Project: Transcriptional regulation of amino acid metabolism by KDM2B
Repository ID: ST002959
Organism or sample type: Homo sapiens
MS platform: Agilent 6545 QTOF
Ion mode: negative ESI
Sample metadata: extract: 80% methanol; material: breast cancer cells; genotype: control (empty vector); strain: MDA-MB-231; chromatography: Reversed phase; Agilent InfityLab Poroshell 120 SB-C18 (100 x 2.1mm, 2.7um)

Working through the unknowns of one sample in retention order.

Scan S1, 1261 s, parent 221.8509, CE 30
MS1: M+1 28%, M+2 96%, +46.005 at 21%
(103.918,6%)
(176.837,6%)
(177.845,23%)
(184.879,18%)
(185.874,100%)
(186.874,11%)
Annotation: Likely inorganic or metal-containing ion.

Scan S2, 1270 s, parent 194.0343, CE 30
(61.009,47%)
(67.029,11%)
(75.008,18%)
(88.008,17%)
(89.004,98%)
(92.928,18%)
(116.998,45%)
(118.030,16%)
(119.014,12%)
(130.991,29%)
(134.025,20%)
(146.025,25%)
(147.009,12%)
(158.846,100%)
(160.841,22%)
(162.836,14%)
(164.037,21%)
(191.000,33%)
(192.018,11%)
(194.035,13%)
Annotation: Unassigned.

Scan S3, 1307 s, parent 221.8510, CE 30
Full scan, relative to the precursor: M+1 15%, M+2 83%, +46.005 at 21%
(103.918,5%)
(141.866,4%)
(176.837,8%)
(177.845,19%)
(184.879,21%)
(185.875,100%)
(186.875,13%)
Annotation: Likely inorganic or metal-containing ion.
